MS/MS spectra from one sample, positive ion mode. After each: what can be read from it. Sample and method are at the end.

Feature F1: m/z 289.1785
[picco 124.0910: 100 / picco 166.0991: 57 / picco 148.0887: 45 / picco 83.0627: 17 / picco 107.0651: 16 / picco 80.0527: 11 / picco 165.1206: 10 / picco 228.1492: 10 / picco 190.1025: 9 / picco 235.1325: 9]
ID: Best ion formula, uncertain: C18H25O3+. A better scan would help confirm this. Some main peaks are unassigned, so the spectrum may be mixed. Eluted at 9.2 min.

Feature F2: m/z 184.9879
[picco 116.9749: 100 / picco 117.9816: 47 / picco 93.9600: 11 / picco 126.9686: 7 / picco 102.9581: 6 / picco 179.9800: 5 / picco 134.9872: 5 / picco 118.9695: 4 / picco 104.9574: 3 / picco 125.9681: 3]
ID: Reads as inorganic or metal-containing ion. Estimated probability 0.80. Eluted at 9.3 min.

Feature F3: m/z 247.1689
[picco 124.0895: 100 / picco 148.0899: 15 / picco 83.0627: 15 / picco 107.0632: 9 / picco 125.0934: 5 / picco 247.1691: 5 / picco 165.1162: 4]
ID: Possibly a dimer of the ion at 124.0895. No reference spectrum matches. Candidate ion formulas, none certain: C16H23O2+, score 0.73. Eluted at 9.2 min.

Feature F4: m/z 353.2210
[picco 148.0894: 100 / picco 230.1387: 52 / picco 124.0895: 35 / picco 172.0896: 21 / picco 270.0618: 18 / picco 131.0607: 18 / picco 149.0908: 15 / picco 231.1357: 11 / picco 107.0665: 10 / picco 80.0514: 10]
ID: Best ion formula, uncertain: C22H29N2O2+. A better scan would help confirm this. Estimated probability 0.82. Eluted at 9.3 min.
Peak assignments: m/z 131.0607 C8H7N2+

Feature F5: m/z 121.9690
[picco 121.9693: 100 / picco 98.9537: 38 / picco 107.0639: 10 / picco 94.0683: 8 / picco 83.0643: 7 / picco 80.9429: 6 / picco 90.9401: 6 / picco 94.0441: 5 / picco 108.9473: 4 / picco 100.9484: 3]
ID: Reads as inorganic or metal-containing ion. Estimated probability 0.80. Eluted at 8.8 min.

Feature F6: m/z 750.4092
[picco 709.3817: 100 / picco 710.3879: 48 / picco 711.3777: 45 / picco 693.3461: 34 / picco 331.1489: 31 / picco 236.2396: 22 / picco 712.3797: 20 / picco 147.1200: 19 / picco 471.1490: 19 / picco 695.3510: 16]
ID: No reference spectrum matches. Candidate ion formulas, none certain: C39H60NO13+, score 0.15. Eluted at 8.7 min.

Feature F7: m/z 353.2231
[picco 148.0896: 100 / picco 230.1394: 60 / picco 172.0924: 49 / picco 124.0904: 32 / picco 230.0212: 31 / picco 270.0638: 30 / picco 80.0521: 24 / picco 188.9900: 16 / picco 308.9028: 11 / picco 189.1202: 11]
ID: Best ion formula, uncertain: C22H29N2O2+. A better scan would help confirm this. Some main peaks are unassigned, so the spectrum may be mixed. Eluted at 9.3 min.

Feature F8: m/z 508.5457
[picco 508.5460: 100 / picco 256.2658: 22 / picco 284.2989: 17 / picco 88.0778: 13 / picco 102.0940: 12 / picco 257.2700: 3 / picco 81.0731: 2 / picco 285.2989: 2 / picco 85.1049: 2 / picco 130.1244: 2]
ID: Best ion formula, uncertain: C34H70NO+. A better scan would help confirm this. Eluted at 8.3 min.

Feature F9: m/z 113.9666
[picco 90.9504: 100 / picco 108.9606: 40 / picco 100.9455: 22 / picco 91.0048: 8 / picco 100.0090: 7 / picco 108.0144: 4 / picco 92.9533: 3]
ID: Probably not a sample metabolite as such: iron adduct ion, FeC2H4NO+. Estimated probability 0.96. Eluted at 9.5 min.

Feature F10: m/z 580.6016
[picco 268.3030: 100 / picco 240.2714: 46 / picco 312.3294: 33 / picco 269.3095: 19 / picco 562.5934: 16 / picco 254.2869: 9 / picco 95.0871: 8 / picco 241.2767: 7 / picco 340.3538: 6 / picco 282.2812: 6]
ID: The ion is C38H78NO2+. A better scan would help confirm this. Some main peaks are unassigned, so the spectrum may be mixed. Eluted at 8.4 min.

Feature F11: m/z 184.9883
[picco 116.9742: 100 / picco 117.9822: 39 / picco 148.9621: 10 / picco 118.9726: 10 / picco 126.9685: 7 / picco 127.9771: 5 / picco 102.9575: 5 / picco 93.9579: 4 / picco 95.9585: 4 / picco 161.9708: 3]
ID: Reads as inorganic or metal-containing ion. Estimated probability 0.80. Eluted at 9.3 min.

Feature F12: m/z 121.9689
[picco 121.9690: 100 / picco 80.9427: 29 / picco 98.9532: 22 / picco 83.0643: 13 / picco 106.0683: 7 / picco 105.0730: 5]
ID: Probably not a sample metabolite as such: iron adduct ion, FeC4H4N+. A better scan would help confirm this. Estimated probability 0.94. Eluted at 8.8 min.

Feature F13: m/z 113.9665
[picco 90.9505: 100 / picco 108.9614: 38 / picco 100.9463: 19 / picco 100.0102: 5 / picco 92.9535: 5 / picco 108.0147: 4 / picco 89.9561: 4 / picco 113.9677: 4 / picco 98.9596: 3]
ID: Probably not a sample metabolite as such: iron adduct ion, FeC2H4NO+. Estimated probability 0.96. Eluted at 9.5 min.

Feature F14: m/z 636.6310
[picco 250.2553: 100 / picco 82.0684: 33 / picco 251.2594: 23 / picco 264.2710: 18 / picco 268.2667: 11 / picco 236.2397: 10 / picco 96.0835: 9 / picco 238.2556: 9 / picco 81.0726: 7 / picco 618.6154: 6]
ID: C41H82NO3+; most likely C41H81NO3 as [M+H]+. No structure assigned. Estimated probability 0.90. Eluted at 8.4 min.
Peak assignments: m/z 618.6154 C41H80NO2+ | m/z 264.2710 C18H34N+ | m/z 250.2553 C17H32N+ | m/z 238.2556 C16H32N+ | m/z 236.2397 C16H30N+

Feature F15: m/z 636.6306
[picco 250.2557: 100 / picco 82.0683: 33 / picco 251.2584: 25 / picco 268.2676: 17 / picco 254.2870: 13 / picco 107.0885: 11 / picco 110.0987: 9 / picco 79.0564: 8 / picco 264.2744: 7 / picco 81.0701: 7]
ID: C41H82NO3+; most likely C41H81NO3 as [M+H]+. No structure assigned. Estimated probability 0.85. Eluted at 9.0 min.
Peak assignments: m/z 254.2870 C17H36N+ | m/z 250.2557 C17H32N+ | m/z 81.0701 C6H9+

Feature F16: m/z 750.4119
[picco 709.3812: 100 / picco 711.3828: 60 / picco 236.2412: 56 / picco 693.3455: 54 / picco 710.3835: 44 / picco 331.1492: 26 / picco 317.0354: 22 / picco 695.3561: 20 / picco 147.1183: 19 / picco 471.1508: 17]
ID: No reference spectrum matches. No formula scored well. Eluted at 8.7 min.

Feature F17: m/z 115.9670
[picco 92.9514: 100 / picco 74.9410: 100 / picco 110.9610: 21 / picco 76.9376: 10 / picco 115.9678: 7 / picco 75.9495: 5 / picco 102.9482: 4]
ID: Reads as inorganic or metal-containing ion. Estimated probability 0.80. Eluted at 9.3 min.

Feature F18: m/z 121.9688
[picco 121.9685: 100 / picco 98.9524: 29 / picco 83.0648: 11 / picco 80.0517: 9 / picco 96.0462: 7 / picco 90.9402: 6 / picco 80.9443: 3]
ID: Probably not a sample metabolite as such: iron adduct ion, FeC4H4N+. Estimated probability 0.96. Eluted at 8.8 min.

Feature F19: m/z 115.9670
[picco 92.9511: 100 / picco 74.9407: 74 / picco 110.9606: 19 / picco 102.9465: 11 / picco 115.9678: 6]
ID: Reads as inorganic or metal-containing ion. Estimated probability 0.80. Eluted at 9.4 min.

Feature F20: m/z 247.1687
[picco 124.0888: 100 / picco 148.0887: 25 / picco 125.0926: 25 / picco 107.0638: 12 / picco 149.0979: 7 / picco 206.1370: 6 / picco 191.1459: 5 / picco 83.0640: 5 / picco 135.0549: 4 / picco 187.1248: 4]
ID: Best ion formula, uncertain: C12H19N6+. The call may need more than this one scan. Some main peaks are unassigned, so the spectrum may be mixed. Eluted at 9.0 min.

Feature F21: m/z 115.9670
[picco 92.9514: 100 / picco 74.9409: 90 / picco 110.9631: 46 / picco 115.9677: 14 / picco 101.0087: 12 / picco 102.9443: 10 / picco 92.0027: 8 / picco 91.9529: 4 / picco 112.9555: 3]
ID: Reads as inorganic or metal-containing ion. Estimated probability 0.80. Eluted at 9.4 min.

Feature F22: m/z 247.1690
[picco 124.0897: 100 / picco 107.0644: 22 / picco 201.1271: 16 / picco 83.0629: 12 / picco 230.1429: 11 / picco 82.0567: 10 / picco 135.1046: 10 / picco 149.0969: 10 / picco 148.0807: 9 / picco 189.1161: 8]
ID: Best ion formula, uncertain: C16H23O2+. A better scan would help confirm this. Estimated probability 0.78. Eluted at 8.5 min.
Peak assignments: m/z 201.1271 C14H17O+ | m/z 149.0969 C10H13O+

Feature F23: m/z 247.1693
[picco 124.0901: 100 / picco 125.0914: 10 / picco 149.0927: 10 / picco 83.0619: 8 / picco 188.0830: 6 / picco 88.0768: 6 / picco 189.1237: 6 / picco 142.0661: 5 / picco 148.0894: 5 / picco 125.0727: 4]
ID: Best ion formula, uncertain: C16H23O2+. A better scan would help confirm this. Some main peaks are unassigned, so the spectrum may be mixed. Eluted at 8.5 min.

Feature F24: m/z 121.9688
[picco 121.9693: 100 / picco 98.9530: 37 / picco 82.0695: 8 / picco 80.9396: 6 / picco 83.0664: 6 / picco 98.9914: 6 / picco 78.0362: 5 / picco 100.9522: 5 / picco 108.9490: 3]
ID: Reads as inorganic or metal-containing ion. Estimated probability 0.80. Eluted at 9.2 min.

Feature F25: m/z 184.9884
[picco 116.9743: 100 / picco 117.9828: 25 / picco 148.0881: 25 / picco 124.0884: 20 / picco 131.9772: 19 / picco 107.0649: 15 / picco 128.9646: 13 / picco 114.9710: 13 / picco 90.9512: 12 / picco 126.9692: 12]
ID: Reads as inorganic or metal-containing ion. A better scan would help confirm this. Estimated probability 0.78. Eluted at 9.5 min.

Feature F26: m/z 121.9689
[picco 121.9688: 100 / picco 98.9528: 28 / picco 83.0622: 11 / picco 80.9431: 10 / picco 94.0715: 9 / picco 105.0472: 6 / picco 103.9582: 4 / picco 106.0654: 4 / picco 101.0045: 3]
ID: Reads as inorganic or metal-containing ion. Estimated probability 0.80. Eluted at 9.2 min.

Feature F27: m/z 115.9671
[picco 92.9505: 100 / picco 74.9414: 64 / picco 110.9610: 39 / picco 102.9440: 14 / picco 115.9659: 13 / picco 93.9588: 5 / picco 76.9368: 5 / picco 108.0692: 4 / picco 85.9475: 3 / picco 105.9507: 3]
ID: Reads as inorganic or metal-containing ion. Estimated probability 0.80. Eluted at 9.3 min.

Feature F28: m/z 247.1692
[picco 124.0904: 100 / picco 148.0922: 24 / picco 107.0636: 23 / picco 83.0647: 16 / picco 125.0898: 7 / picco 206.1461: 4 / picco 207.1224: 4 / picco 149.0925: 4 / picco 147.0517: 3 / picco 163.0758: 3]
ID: Best ion formula, uncertain: C12H19N6+. A better scan would help confirm this. Some main peaks are unassigned, so the spectrum may be mixed. Eluted at 9.0 min.

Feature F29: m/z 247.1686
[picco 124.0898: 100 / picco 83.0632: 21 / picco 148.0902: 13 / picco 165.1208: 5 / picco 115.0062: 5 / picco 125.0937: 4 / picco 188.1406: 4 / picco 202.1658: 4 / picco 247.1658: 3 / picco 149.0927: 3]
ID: Best ion formula, uncertain: C16H23O2+. A better scan would help confirm this. Estimated probability 0.75. Eluted at 8.5 min.

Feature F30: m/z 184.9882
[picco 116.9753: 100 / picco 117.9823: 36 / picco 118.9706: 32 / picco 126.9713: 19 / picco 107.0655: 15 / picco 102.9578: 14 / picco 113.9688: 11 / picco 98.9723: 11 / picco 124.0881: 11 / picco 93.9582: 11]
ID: Reads as inorganic or metal-containing ion. A better scan would help confirm this. Estimated probability 0.78. Eluted at 9.4 min.

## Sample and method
Sample origin: Mus musculus
Instrument: maXis
Material: ear tissue
Dataset: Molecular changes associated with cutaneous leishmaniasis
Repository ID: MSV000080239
